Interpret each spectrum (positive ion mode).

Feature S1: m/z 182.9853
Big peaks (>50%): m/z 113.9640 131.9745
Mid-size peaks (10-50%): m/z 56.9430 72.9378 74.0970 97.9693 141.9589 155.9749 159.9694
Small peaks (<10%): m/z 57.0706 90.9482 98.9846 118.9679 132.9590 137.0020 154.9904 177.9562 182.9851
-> Likely inorganic or metal-containing ion. Estimated probability 0.80. Retention time: 9.9 min.

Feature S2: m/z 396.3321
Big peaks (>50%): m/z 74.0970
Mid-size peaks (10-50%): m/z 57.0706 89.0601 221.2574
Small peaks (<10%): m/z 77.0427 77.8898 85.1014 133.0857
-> Best ion formula, uncertain: C20H46NO6+. Likely class: Organooxygen compounds. Estimated probability 0.72. Retention time: 9.9 min.
Annotated peaks: 57.0706 = C4H9+ | 85.1014 = C6H13+ | 89.0601 = C4H9O2+ | 133.0857 = C6H13O3+

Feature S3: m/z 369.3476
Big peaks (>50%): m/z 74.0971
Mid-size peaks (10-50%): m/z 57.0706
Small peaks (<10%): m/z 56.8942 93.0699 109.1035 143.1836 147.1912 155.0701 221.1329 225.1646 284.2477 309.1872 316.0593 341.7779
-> The ion is C22H45N2O2+. This scan alone may not settle the call. Estimated probability 0.92. Retention time: 10.0 min.
Annotated peaks: 57.0706 = C4H9+ | 74.0971 = C4H12N+ | 93.0699 = C7H9+

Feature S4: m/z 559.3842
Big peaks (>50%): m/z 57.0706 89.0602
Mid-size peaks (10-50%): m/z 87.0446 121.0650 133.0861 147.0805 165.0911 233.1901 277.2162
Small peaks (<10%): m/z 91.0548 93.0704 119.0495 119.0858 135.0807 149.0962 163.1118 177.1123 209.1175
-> [M+H]+ of C30H54O9, probably Anapoe-X-114, CC(C)(C)CC(C)(C)c1ccc(OCCOCCOCCOCCOCCOCCOCCOCCO)cc1. Likely class: Benzene and substituted derivatives. Estimated probability 0.70. Retention time: 10.0 min.
Ranked candidates for C30H54O9 [M+H]+: Anapoe-X-114, CC(C)(C)CC(C)(C)c1ccc(OCCOCCOCCOCCOCCOCCOCCOCCO)cc1 (0.70) | something else (0.30)
Annotated peaks: 57.0706 = C4H9+ (piece *C(C)(C)C) | 87.0446 = C4H7O2+ | 89.0602 = C4H9O2+ (piece *CCOCCO) | 93.0704 = C7H9+ | 121.0650 = C8H9O+ | 133.0861 = C6H13O3+ (piece *CCOCCOCCO) | 147.0805 = C10H11O+ | 149.0962 = C10H13O+ | 165.0911 = C10H13O2+ | 177.1123 = C8H17O4+ (piece *CCOCCOCCOCCO) | 233.1901 = C16H25O+ (piece *CCOc1ccc(C(C)(C)CC(C)(C)C)cc1) | 277.2162 = C18H29O2+ (piece *CCOCCOc1ccc(C(C)(C)CC(C)(C)C)cc1)

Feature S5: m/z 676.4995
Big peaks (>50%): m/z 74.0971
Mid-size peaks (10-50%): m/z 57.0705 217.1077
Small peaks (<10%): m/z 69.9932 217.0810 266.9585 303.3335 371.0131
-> By mass alone: 74.0971 C4H12N+, 57.0705 C4H9+. No confident formula. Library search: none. Retention time: 10.0 min.

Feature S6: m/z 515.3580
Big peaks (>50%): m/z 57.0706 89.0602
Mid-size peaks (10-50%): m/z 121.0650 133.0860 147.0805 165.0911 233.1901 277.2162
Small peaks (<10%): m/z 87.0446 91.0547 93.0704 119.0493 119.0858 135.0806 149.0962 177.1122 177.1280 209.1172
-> [M+H]+ of C28H50O8, probably CC(C)(C)CC(C)(C)c1ccc(OCCOCCOCCOCCOCCOCCOCCO)cc1. Likely class: Benzene and substituted derivatives. Estimated probability 0.72. Retention time: 10.0 min.
Ranked candidates for C28H50O8 [M+H]+: CC(C)(C)CC(C)(C)c1ccc(OCCOCCOCCOCCOCCOCCOCCO)cc1 (0.72) | something else (0.28)
Annotated peaks: 57.0706 = C4H9+ (piece *C(C)(C)C) | 87.0446 = C4H7O2+ | 93.0704 = C7H9+ | 121.0650 = C8H9O+ | 147.0805 = C10H11O+ | 149.0962 = C10H13O+ | 165.0911 = C10H13O2+ | 209.1172 = C12H17O3+ | 233.1901 = C16H25O+ (piece *CCOc1ccc(C(C)(C)CC(C)(C)C)cc1) | 277.2162 = C18H29O2+ (piece *CCOCCOc1ccc(C(C)(C)CC(C)(C)C)cc1)

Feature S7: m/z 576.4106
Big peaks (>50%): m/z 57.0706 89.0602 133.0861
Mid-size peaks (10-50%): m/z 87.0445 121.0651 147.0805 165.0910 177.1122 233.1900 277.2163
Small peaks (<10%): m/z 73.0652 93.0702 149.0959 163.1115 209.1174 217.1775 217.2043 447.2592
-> [M+NH4]+ of C30H54O9; best candidate, uncertain: Anapoe-X-114, CC(C)(C)CC(C)(C)c1ccc(OCCOCCOCCOCCOCCOCCOCCOCCO)cc1. Estimated probability 0.53. Retention time: 10.0 min.
Ranked candidates for C30H54O9 [M+NH4]+: Anapoe-X-114, CC(C)(C)CC(C)(C)c1ccc(OCCOCCOCCOCCOCCOCCOCCOCCO)cc1 (0.53) | CCCCCCCCc1ccc(OCCOCCOCCOCCOCCOCCOCCOCCO)cc1 (0.11) | something else (0.36)
Annotated peaks: 57.0706 = C4H9+ | 87.0445 = C4H7O2+ | 89.0602 = C4H9O2+ | 121.0651 = C8H9O+ | 133.0861 = C6H13O3+ | 147.0805 = C10H11O+ | 165.0910 = C10H13O2+ | 177.1122 = C8H17O4+ | 209.1174 = C12H17O3+ | 233.1900 = C16H25O+ | 277.2163 = C18H29O2+

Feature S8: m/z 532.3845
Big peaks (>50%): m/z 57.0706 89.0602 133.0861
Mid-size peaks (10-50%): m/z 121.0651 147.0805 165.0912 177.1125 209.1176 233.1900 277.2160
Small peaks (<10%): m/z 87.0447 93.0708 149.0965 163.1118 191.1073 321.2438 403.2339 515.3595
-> [M+NH4]+ of C28H50O8, probably CC(C)(C)CC(C)(C)c1ccc(OCCOCCOCCOCCOCCOCCOCCO)cc1. Likely class: Benzene and substituted derivatives. Estimated probability 0.78. Retention time: 10.0 min.
Ranked candidates for C28H50O8 [M+NH4]+: CC(C)(C)CC(C)(C)c1ccc(OCCOCCOCCOCCOCCOCCOCCO)cc1 (0.78) | something else (0.22)
Annotated peaks: 57.0706 = C4H9+ (piece *C(C)(C)C) | 87.0447 = C4H7O2+ | 121.0651 = C8H9O+ | 147.0805 = C10H11O+ | 149.0965 = C10H13O+ | 165.0912 = C10H13O2+ | 209.1176 = C12H17O3+ | 233.1900 = C16H25O+ (piece *CCOc1ccc(C(C)(C)CC(C)(C)C)cc1) | 403.2339 = C20H35O8+ (piece *c1ccc(OCCOCCOCCOCCOCCOCCOCCO)cc1)

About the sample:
Source given for the study: environmental samples
MS platform: Q Exactive
Sample: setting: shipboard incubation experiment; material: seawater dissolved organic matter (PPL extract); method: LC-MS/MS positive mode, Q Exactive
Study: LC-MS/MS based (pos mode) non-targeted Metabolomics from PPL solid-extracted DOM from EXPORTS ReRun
